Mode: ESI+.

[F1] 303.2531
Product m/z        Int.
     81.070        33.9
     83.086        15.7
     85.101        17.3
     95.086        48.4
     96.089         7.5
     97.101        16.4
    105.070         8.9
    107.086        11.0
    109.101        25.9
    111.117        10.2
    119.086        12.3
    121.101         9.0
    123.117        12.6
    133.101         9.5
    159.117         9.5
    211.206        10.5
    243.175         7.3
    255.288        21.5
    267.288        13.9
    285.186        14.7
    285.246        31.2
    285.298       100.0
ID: Best ion formula, uncertain: C17H35O4+. Eluted at 10.0 min.
Peak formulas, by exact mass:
211.206: C14H27O+ (C3H8O3 lost)
159.117: C12H15+ (C5H20O4 lost)
133.101: C10H13+ (C7H22O4 lost)
123.117: C9H15+ (C8H20O4 lost)
121.101: C9H13+ (C8H22O4 lost)
119.086: C9H11+ (C8H24O4 lost)
111.117: C8H15+ (C9H20O4 lost)
109.101: C8H13+ (C9H22O4 lost)
107.086: C8H11+ (C9H24O4 lost)
105.070: C8H9+ (C9H26O4 lost)
97.101: C7H13+
95.086: C7H11+
85.101: C6H13+
83.086: C6H11+
81.070: C6H9+

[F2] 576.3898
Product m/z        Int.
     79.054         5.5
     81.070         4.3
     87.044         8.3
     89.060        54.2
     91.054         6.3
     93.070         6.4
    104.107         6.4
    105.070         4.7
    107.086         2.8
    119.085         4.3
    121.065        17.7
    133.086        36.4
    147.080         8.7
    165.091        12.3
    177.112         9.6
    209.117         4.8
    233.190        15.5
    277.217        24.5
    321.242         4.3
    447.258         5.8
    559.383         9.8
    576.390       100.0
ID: Composition C33H54NO7+; not identified further. A better scan would help confirm this. Eluted at 10.4 min.
Peak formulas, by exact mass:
576.390: precursor
321.242: C20H33O3+
277.217: C18H29O2+
233.190: C16H25O+
209.117: C12H17O3+
165.091: C10H13O2+
147.080: C10H11O+
121.065: C8H9O+
119.085: C9H11+
107.086: C8H11+
105.070: C8H9+
104.107: C5H14NO+
93.070: C7H9+
91.054: C7H7+
87.044: C4H7O2+
81.070: C6H9+
79.054: C6H7+

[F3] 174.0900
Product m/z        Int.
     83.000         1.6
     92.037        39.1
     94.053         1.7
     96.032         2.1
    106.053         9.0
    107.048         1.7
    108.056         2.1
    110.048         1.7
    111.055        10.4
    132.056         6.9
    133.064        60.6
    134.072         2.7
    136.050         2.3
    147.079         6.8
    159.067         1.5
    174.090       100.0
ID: Losses from the precursor: HCN to 147.079. By mass alone: 132.056 C7H6N3+. Eluted at 11.0 min.

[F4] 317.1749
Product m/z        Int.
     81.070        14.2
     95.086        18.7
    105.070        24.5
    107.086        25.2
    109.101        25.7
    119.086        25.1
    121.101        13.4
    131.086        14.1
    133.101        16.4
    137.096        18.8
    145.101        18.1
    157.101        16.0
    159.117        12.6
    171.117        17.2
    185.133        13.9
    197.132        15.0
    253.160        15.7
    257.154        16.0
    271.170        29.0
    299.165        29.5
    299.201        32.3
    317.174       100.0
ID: Ion C19H25O4+, likely [M+H]+ of C19H24O4; structure open. Eluted at 9.6 min.
Peak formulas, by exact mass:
317.174: precursor
299.165: C19H23O3+ (H2O lost)
271.170: C18H23O2+ (CH2O2 lost)
257.154: C17H21O2+ (C2H4O2 lost)
253.160: C18H21O+ (CH2O2 + H2O lost)
197.132: C15H17+ (C4H8O4 lost)
185.133: C14H17+ (C5H8O4 lost)
171.117: C13H15+ (C6H10O4 lost)
159.117: C12H15+ (C7H10O4 lost)
157.101: C12H13+ (C7H12O4 lost)
145.101: C11H13+ (C8H12O4 lost)
137.096: C9H13O+ (C10H12O3 lost)
133.101: C10H13+ (C9H12O4 lost)
131.086: C10H11+ (C9H14O4 lost)
121.101: C9H13+ (C10H12O4 lost)
119.086: C9H11+ (C10H14O4 lost)
109.101: C8H13+
107.086: C8H11+
105.070: C8H9+
95.086: C7H11+
81.070: C6H9+

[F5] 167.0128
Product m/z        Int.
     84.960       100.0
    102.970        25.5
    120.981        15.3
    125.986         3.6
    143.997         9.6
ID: Likely inorganic or metal-containing ion. Eluted at 9.4 min.

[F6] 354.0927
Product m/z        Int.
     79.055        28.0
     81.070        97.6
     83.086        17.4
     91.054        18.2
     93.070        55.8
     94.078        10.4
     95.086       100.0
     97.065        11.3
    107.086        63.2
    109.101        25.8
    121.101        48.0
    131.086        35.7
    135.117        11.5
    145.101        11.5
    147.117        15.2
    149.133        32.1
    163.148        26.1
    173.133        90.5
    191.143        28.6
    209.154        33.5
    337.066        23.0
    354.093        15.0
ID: Formula candidates: C17H21ClNO3S+ (score 0.41, explains 100%). Losses from the precursor: NH3 to 337.066. By mass alone: 149.133 C11H17+, 147.117 C11H15+, 145.101 C11H13+, 135.117 C10H15+, 131.086 C10H11+, 121.101 C9H13+, 109.101 C8H13+, 107.086 C8H11+, 97.065 C6H9O+, 95.086 C7H11+, 93.070 C7H9+, 91.054 C7H7+, 83.086 C6H11+, 81.070 C6H9+, 79.055 C6H7+. Commonly read as 91.054 (benzyl or tropylium), though other structures fit. Eluted at 9.7 min.

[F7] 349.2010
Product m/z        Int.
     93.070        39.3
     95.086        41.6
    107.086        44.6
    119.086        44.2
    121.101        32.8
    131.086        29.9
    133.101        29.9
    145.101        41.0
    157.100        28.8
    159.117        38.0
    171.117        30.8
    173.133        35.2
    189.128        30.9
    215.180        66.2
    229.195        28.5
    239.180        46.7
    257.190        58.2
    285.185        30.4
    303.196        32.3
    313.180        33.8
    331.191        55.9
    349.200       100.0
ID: Ion C20H29O5+, likely [M+H]+ of C20H28O5; structure open. A better scan would help confirm this. Eluted at 9.3 min.
Peak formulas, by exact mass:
349.200: precursor
331.191: C20H27O4+ (H2O lost)
313.180: C20H25O3+ (2 H2O lost)
303.196: C19H27O3+ (CH2O2 lost)
285.185: C19H25O2+ (CH2O2 + H2O lost)
257.190: C18H25O+ (C2H4O4 lost)
239.180: C18H23+ (C2H6O5 lost)
229.195: C17H25+ (C3H4O5 lost)
215.180: C16H23+ (C4H6O5 lost)
189.128: C13H17O+ (C7H12O4 lost)
173.133: C13H17+ (C7H12O5 lost)
171.117: C13H15+ (C7H14O5 lost)
159.117: C12H15+ (C8H14O5 lost)
145.101: C11H13+
133.101: C10H13+
131.086: C10H11+
121.101: C9H13+
119.086: C9H11+
107.086: C8H11+
95.086: C7H11+
93.070: C7H9+

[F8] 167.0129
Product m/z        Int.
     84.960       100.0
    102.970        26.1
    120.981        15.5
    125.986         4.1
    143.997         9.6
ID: Likely inorganic or metal-containing ion. Eluted at 9.3 min.

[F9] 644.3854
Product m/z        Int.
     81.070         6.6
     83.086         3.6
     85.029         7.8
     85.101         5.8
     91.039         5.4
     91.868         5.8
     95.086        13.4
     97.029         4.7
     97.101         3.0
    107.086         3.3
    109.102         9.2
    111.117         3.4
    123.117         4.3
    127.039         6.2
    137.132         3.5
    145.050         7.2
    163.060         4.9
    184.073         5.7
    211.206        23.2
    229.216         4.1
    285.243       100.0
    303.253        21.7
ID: Best ion formula, uncertain: C29H58NO14+. Eluted at 9.7 min.
Peak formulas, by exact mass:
303.253: C17H35O4+
285.243: C17H33O3+
229.216: C14H29O2+
211.206: C14H27O+
163.060: C6H11O5+
145.050: C6H9O4+
127.039: C6H7O3+
123.117: C9H15+
109.102: C8H13+
97.029: C5H5O2+
95.086: C7H11+
91.039: C3H7O3+
85.101: C6H13+
85.029: C4H5O2+
81.070: C6H9+

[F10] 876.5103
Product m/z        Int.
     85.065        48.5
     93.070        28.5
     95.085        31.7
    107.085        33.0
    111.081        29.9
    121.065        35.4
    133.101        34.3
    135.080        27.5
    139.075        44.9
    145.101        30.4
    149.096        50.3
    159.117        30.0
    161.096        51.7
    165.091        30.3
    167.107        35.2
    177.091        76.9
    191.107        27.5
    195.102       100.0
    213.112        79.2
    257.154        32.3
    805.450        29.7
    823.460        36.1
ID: Tentatively CC1=CC(C)CC2(C)CCC(O2)C23CCC(C)(CC(O2)C2OC(C)(CC2=O)C2OC4(CCCC(O4)C(C)C(=O)OC4CC(C5(O)OCCC(C)C5O)OC4C=C1)CCC2O)O3 or a related isomer (C47H70O14, [M+NH4]+). Eluted at 10.9 min.
Peak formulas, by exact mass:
805.450: C47H65O11+ (H9NO3 lost)
257.154: C17H21O2+
213.112: C11H17O4+
195.102: C11H15O3+
191.107: C12H15O2+
177.091: C11H13O2+
167.107: C10H15O2+
165.091: C10H13O2+
161.096: C11H13O+
159.117: C12H15+
149.096: C10H13O+
145.101: C11H13+
139.075: C8H11O2+
135.080: C9H11O+
133.101: C10H13+
121.065: C8H9O+
111.081: C7H11O+
107.085: C8H11+
95.085: C7H11+
93.070: C7H9+
85.065: C5H9O+

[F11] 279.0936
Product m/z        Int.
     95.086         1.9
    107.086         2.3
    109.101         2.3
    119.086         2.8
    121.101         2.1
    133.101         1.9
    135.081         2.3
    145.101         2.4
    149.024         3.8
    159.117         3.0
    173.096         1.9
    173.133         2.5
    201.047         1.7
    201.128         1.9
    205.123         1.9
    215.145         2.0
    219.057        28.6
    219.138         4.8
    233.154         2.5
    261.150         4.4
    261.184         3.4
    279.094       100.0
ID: Best ion formula, uncertain: C18H16OP+. A better scan would help confirm this. Eluted at 9.1 min.

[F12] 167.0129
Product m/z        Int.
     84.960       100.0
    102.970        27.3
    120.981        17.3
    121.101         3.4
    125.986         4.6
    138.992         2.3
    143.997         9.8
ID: Likely inorganic or metal-containing ion. Eluted at 9.5 min.

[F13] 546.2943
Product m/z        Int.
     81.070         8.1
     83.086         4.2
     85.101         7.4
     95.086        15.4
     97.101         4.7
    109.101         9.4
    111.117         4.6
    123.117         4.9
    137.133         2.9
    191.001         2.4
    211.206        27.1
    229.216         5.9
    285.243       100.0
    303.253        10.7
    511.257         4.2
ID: Tentatively the lipid SQMG 14:0 (C23H44O11S, [M+NH4]+). Eluted at 9.6 min.
Peak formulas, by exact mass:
511.257: C23H43O10S+ (H2O + NH3 lost)
303.253: C17H35O4+
285.243: C17H33O3+
229.216: C14H29O2+
211.206: C14H27O+
123.117: C9H15+
111.117: C8H15+
109.101: C8H13+
97.101: C7H13+
95.086: C7H11+
85.101: C6H13+
83.086: C6H11+
81.070: C6H9+

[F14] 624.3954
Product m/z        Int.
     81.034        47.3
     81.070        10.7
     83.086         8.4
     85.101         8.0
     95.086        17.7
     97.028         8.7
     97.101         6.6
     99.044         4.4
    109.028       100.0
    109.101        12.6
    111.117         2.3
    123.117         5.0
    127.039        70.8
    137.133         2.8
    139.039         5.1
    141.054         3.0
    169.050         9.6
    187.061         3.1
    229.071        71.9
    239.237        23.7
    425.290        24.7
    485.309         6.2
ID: Tentatively CCCCCCCCCCCCCCCC(=O)OC1C(O)C(COC(C)=O)OC(OCC(O)C(O)CO)C1OC(C)=O or a related isomer (C30H54O12, [M+NH4]+). Eluted at 11.0 min.
Peak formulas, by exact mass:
239.237: C16H31O+
229.071: C10H13O6+
169.050: C8H9O4+
139.039: C7H7O3+
127.039: C6H7O3+
123.117: C9H15+
109.101: C8H13+
109.028: C6H5O2+
99.044: C5H7O2+
97.101: C7H13+
97.028: C5H5O2+
95.086: C7H11+
85.101: C6H13+
83.086: C6H11+
81.070: C6H9+
81.034: C5H5O+
Ranked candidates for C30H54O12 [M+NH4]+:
CCCCCCCCCCCCCCCC(=O)OC1C(O)C(COC(C)=O)OC(OCC(O)C(O)CO)C1OC(C)=O: 0.09
CCCCCCCCCCCCCCCC(=O)OC1C(OC(C)=O)C(CO)OC(OCC(O)C(O)CO)C1OC(C)=O (in silico): 0.03
not listed: 0.88

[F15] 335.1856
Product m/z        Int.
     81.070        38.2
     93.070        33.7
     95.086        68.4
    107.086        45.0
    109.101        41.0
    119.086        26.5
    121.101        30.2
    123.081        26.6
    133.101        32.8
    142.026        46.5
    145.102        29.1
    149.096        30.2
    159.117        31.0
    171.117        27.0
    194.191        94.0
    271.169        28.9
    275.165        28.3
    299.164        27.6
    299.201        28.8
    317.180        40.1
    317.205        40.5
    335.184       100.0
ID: Composition C19H27O5+; not identified further. Eluted at 9.1 min.
Peak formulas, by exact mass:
335.184: precursor
299.164: C19H23O3+ (2 H2O lost)
275.165: C17H23O3+ (C2H4O2 lost)
271.169: C18H23O2+ (CH2O2 + H2O lost)
171.117: C13H15+ (C6H12O5 lost)
159.117: C12H15+ (C7H12O5 lost)
149.096: C10H13O+ (C9H14O4 lost)
145.102: C11H13+ (C8H14O5 lost)
142.026: C6H6O4+•
133.101: C10H13+
123.081: C8H11O+
121.101: C9H13+
119.086: C9H11+
109.101: C8H13+
107.086: C8H11+
95.086: C7H11+
93.070: C7H9+
81.070: C6H9+

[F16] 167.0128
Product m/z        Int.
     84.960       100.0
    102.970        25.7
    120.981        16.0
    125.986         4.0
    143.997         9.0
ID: Likely inorganic or metal-containing ion. Eluted at 9.2 min.

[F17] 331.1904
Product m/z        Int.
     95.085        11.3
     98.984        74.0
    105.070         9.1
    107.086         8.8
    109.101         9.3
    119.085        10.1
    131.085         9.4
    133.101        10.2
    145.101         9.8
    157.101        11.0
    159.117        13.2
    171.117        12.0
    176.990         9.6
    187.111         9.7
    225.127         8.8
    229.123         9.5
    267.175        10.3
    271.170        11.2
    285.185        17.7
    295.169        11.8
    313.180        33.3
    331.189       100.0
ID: Composition C20H27O4+; not identified further. Eluted at 9.3 min.
Peak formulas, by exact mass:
331.189: precursor
313.180: C20H25O3+ (H2O lost)
295.169: C20H23O2+ (2 H2O lost)
285.185: C19H25O2+ (CH2O2 lost)
271.170: C18H23O2+ (C2H4O2 lost)
267.175: C19H23O+ (CH2O2 + H2O lost)
229.123: C15H17O2+ (C5H10O2 lost)
225.127: C16H17O+ (C4H10O3 lost)
187.111: C13H15O+ (C7H12O3 lost)
171.117: C13H15+ (C7H12O4 lost)
159.117: C12H15+ (C8H12O4 lost)
157.101: C12H13+ (C8H14O4 lost)
145.101: C11H13+ (C9H14O4 lost)
133.101: C10H13+ (C10H14O4 lost)
131.085: C10H11+
119.085: C9H11+
109.101: C8H13+
107.086: C8H11+
105.070: C8H9+
95.085: C7H11+

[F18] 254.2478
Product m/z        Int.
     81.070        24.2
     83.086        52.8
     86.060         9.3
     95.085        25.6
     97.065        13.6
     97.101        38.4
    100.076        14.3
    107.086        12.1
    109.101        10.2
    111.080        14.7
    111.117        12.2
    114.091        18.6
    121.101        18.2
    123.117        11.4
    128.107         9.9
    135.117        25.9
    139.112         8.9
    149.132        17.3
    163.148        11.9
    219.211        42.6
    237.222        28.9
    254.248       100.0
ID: Ion C16H32NO+, likely [M+H]+ of C16H31NO; structure open. Eluted at 10.9 min.
Peak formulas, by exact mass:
254.248: precursor
237.222: C16H29O+ (NH3 lost)
219.211: C16H27+ (H2O + NH3 lost)
139.112: C9H15O+ (C7H17N lost)
135.117: C10H15+ (C6H17NO lost)
128.107: C7H14NO+ (C9H18 lost)
123.117: C9H15+ (C7H17NO lost)
121.101: C9H13+ (C7H19NO lost)
114.091: C6H12NO+ (C10H20 lost)
111.117: C8H15+ (C8H17NO lost)
111.080: C7H11O+ (C9H21N lost)
109.101: C8H13+ (C8H19NO lost)
107.086: C8H11+ (C8H21NO lost)
100.076: C5H10NO+ (C11H22 lost)
97.101: C7H13+ (C9H19NO lost)
97.065: C6H9O+ (C10H23N lost)
95.085: C7H11+ (C9H21NO lost)
86.060: C4H8NO+ (C12H24 lost)
83.086: C6H11+ (C10H21NO lost)
81.070: C6H9+ (C10H23NO lost)

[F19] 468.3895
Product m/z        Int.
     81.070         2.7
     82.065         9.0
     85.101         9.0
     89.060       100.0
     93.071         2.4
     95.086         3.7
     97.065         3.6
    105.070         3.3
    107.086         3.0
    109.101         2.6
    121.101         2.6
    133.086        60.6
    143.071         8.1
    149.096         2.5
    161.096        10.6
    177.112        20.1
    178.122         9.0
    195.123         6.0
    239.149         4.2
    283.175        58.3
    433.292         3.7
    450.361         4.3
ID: Ion C24H54NO7+, likely [M+NH4]+ of C24H50O7; structure open. Class: Organooxygen compounds. Eluted at 10.8 min.
Peak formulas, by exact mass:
283.175: C12H27O7+ (C12H27N lost)
239.149: C10H23O6+
195.123: C8H19O5+
178.122: C11H16NO+
161.096: C11H13O+
143.071: C7H11O3+
85.101: C6H13+
Ranked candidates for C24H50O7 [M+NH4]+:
Hexaethylene glycol monododecyl ether, CCCCCCCCCCCCOCCOCCOCCOCCOCCOCCO: 0.38
CCCCCCCCCCC(C)OCCOCCOCCOCCOCCOCCO (in silico): 0.05
not listed: 0.57

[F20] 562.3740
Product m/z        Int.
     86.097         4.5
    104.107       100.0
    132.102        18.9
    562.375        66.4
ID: Best ion formula, uncertain: C32H52NO7+. Eluted at 10.1 min.
Peak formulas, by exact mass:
562.375: precursor
132.102: C6H14NO2+
104.107: C5H14NO+
86.097: C5H12N+

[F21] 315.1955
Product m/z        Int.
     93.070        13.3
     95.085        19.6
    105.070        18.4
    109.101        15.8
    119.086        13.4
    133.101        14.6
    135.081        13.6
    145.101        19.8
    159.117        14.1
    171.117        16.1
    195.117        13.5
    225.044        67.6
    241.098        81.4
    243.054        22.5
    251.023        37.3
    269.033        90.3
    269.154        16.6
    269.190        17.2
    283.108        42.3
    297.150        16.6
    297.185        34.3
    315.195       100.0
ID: Composition C20H27O3+; not identified further. Eluted at 9.0 min.
Peak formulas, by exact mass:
315.195: precursor
297.185: C20H25O2+ (H2O lost)
269.190: C19H25O+ (CH2O2 lost)
269.154: C18H21O2+ (C2H6O lost)
195.117: C15H15+ (C5H12O3 lost)
171.117: C13H15+ (C7H12O3 lost)
159.117: C12H15+ (C8H12O3 lost)
145.101: C11H13+ (C9H14O3 lost)
135.081: C9H11O+ (C11H16O2 lost)
133.101: C10H13+ (C10H14O3 lost)
119.086: C9H11+ (C11H16O3 lost)
109.101: C8H13+
105.070: C8H9+
95.085: C7H11+
93.070: C7H9+
Ranked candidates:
4-Oxoretinoic acid, CC(C=CC1=C(C)C(=O)CCC1(C)C)=CC=CC(C)=CC(=O)O as [M+H]+: 0.11
dihydroxyretinoate, CC(C=CC1=C(C)C(O)CCC1(C)CO)=CC=CC(C)=CC(=O)O as [M+H-H2O]+: 0.05
Momilactone A, C=CC1(C)CCC2C(=CC3OC(=O)C4(C)C(=O)CCC2(C)C34)C1 as [M+H]+: 0.05
not listed: 0.79

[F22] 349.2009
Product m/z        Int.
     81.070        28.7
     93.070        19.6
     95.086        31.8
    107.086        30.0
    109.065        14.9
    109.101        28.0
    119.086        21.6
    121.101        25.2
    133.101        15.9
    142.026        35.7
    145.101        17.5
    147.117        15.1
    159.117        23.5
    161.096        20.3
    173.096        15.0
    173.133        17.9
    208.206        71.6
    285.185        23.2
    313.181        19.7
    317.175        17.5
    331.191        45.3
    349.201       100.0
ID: Composition C20H29O5+; not identified further. Eluted at 9.1 min.
Peak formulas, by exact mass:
349.201: precursor
331.191: C20H27O4+ (H2O lost)
317.175: C19H25O4+ (CH4O lost)
313.181: C20H25O3+ (2 H2O lost)
285.185: C19H25O2+ (CH2O2 + H2O lost)
173.133: C13H17+ (C7H12O5 lost)
173.096: C12H13O+ (C8H16O4 lost)
161.096: C11H13O+ (C9H16O4 lost)
159.117: C12H15+ (C8H14O5 lost)
147.117: C11H15+
145.101: C11H13+
142.026: C6H6O4+•
133.101: C10H13+
121.101: C9H13+
119.086: C9H11+
109.101: C8H13+
109.065: C7H9O+
107.086: C8H11+
95.086: C7H11+
93.070: C7H9+
81.070: C6H9+

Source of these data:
Source given for the study: environmental samples
MS platform: Q Exactive
Extract: solid phase extraction (PPL), methanol
Material: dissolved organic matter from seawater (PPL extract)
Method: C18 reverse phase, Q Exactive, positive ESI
Title: Lab ETNP 2017 and 2018
